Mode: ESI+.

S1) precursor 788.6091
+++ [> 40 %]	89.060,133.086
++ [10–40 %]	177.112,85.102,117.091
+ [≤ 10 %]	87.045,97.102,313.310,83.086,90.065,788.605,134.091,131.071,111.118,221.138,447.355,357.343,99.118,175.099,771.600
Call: Tentatively CCCCCCCCCCCCCCCCOCCOCCOCCOCCOCCOCCOCCOCCOCCOCCOCCOCCO or a related isomer (C40H82O13, [M+NH4]+). Likely class: Organooxygen compounds. It comes off at 358 s.
Candidates for C40H82O13 [M+NH4]+, with the chance of each: 38% CCCCCCCCCCCCCCCCOCCOCCOCCOCCOCCOCCOCCOCCOCCOCCOCCOCCO; 5% CCCCCCCCC(CCCCCC)COCCOCCOCCOCCOCCOCCOCCOCCOCCOCCOCCOCCO; 4% CCCCCCCCCCCCC(CC)COCCOCCOCCOCCOCCOCCOCCOCCOCCOCCOCCOCCO; 53% other

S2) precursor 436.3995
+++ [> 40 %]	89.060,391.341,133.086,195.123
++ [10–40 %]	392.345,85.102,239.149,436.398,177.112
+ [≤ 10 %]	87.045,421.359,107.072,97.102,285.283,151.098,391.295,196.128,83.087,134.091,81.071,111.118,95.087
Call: Precursor loses C2H7N to 391.341. Tentatively 2-[2-[2-(2-hexadecoxyethoxy)ethoxy]ethoxy]ethanol, CCCCCCCCCCCCCCCCOCCOCCOCCOCCO or a related isomer (C24H50O5, [M+NH4]+). It comes off at 358 s.
Candidates for C24H50O5 [M+NH4]+, with the chance of each: 51% 2-[2-[2-(2-hexadecoxyethoxy)ethoxy]ethoxy]ethanol, CCCCCCCCCCCCCCCCOCCOCCOCCOCCO; 49% other

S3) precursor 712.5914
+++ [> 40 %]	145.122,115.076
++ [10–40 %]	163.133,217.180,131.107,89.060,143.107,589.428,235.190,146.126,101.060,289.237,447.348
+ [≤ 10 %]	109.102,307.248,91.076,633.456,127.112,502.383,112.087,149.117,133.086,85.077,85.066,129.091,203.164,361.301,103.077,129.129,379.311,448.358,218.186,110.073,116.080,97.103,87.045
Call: Small ions: 163.133 C8H19O3+, 131.107 C7H15O2+, 115.076 C6H11O2+. No formula scored well. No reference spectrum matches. It comes off at 359 s.

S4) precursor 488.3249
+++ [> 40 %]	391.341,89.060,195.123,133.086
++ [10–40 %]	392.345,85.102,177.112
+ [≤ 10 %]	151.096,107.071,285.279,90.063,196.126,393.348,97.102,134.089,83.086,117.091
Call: [M+NH4]+ of C22H46O8S; probably CCCCCCCCCCCCCCOCCOCCOCCOCCOS(=O)(=O)O or a near isomer. Likely class: Organic sulfuric acids and derivatives. It comes off at 359 s.
Candidates for C22H46O8S [M+NH4]+, with the chance of each: 74% CCCCCCCCCCCCCCOCCOCCOCCOCCOS(=O)(=O)O; 26% other

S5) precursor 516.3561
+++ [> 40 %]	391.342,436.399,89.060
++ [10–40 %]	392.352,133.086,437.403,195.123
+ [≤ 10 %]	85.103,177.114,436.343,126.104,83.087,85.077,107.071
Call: Precursor loses SO3 to 436.399. Tentative composition C24H54NO8S+. This spectrum alone may not be enough to confirm it. It comes off at 359 s.

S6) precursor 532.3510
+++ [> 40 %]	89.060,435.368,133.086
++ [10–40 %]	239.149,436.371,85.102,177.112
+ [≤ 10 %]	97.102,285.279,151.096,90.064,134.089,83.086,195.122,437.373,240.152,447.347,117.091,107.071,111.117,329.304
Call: Tentatively CCCCCCCCCCCCCCOCCOCCOCCOCCOCCOS(=O)(=O)O or a related isomer (C24H50O9S, [M+NH4]+). It comes off at 360 s.
Candidates for C24H50O9S [M+NH4]+, with the chance of each: 59% CCCCCCCCCCCCCCOCCOCCOCCOCCOCCOS(=O)(=O)O; 41% other

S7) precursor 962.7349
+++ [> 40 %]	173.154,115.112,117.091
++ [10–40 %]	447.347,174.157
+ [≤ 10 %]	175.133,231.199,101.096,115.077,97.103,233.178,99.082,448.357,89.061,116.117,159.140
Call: Tentative composition C49H104NO16+. It comes off at 361 s.
Candidates for C49H100O16 [M+NH4]+, with the chance of each: 13% CCCCOCC(C)OCC(C)OCC(C)OCC(C)OCC(C)OCC(C)OCC(C)OCC(C)OCC(C)OCC(C)OCC(C)OCC(C)OCC(C)OCC(C)OCC(C)O (in silico); 87% other

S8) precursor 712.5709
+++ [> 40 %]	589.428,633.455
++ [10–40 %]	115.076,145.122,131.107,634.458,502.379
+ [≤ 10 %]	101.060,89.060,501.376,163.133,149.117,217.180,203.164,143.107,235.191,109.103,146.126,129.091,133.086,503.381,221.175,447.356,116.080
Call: Small ions: 115.076 C6H11O2+, 101.060 C5H9O2+, 89.060 C4H9O2+. No formula scored well. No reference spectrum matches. It comes off at 361 s.

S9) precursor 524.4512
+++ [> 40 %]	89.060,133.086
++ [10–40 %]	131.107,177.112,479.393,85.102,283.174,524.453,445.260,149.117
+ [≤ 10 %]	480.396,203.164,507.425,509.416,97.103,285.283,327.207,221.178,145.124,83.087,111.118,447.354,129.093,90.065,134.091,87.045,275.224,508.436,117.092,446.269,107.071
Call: Precursor loses C2H7N to 479.393. Tentatively CCCCCCCCCCCCCCCCOCCOCCOCCOCCOCCOCCO or a related isomer (C28H58O7, [M+NH4]+). It comes off at 361 s.
Candidates for C28H58O7 [M+NH4]+, with the chance of each: 26% CCCCCCCCCCCCCCCCOCCOCCOCCOCCOCCOCCO; 74% other

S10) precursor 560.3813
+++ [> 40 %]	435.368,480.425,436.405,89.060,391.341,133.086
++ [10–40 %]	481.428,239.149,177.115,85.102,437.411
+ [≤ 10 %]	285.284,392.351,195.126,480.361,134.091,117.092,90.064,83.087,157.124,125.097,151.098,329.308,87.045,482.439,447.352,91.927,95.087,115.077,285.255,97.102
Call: Precursor loses SO3 to 480.425. Small ions: 133.086 C6H13O3+, 89.060 C4H9O2+, 85.102 C6H13+. Often a marker: 133.086 (polyethylene glycol unit), 89.060 (polyethylene glycol unit); isomers are possible. No formula scored well. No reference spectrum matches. It comes off at 362 s.

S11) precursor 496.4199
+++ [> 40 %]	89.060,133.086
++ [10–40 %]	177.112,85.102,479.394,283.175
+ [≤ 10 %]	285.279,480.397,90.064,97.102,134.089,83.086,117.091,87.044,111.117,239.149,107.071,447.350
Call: Precursor loses NH3 to 479.394. Tentatively 3,6,9,12,15,18-Hexaoxadotriacontan-1-ol, CCCCCCCCCCCCCCOCCOCCOCCOCCOCCOCCO or a related isomer (C26H54O7, [M+NH4]+). Likely class: Organooxygen compounds. It comes off at 362 s.
Candidates for C26H54O7 [M+NH4]+, with the chance of each: 59% 3,6,9,12,15,18-Hexaoxadotriacontan-1-ol, CCCCCCCCCCCCCCOCCOCCOCCOCCOCCOCCO; 41% other

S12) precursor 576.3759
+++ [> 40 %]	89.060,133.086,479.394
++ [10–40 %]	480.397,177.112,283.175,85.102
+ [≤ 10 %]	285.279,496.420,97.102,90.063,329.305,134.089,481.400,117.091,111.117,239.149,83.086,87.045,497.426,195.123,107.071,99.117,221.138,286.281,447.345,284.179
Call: Tentatively CCCCCCCCCCCCCCOCCOCCOCCOCCOCCOCCOS(=O)(=O)O or a related isomer (C26H54O10S, [M+NH4]+). Likely class: Organic sulfuric acids and derivatives. It comes off at 362 s.
Candidates for C26H54O10S [M+NH4]+, with the chance of each: 54% CCCCCCCCCCCCCCOCCOCCOCCOCCOCCOCCOS(=O)(=O)O; 46% other

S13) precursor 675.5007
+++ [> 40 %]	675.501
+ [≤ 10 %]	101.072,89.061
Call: The ion is C35H72NaO10+. Another ion of the same compound would help confirm this. It comes off at 363 s.

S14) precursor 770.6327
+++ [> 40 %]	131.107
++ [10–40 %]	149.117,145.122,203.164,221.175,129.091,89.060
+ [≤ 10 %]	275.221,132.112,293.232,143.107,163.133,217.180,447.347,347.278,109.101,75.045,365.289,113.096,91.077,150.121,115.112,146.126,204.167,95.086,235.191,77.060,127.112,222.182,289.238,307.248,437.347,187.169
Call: Small ions: 149.117 C7H17O3+, 129.091 C7H13O2+, 89.060 C4H9O2+. No formula scored well. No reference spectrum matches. It comes off at 363 s.

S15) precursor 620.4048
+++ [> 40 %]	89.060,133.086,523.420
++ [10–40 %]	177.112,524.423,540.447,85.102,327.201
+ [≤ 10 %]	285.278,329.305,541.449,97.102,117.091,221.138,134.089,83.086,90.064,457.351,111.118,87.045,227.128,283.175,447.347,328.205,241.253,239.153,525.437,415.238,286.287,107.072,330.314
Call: Precursor loses SO3 to 540.447. [M+NH4]+ of C28H58O11S; probably CCCCCCCCCCCCCCOCCOCCOCCOCCOCCOCCOCCOS(=O)(=O)O or a near isomer. Likely class: Organic sulfuric acids and derivatives. It comes off at 363 s.
Candidates for C28H58O11S [M+NH4]+, with the chance of each: 71% CCCCCCCCCCCCCCOCCOCCOCCOCCOCCOCCOCCOS(=O)(=O)O; 29% other

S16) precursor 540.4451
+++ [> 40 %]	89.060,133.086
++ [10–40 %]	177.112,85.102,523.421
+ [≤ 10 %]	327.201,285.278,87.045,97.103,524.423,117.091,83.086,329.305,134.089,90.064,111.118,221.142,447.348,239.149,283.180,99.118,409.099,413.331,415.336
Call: Precursor loses NH3 to 523.421. Tentatively CCCCCCCCCCCCCCOCCOCCOCCOCCOCCOCCOCCO or a related isomer (C28H58O8, [M+NH4]+). Likely class: Organooxygen compounds. It comes off at 363 s.
Candidates for C28H58O8 [M+NH4]+, with the chance of each: 53% CCCCCCCCCCCCCCOCCOCCOCCOCCOCCOCCOCCO; 47% other

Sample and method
Listed for the study as a whole: Homo sapiens, environmental samples
Mass spectrometer: Orbitrap (Q-Exactive)
Preparation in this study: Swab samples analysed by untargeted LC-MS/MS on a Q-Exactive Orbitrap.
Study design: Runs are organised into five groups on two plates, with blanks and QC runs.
Material: swab
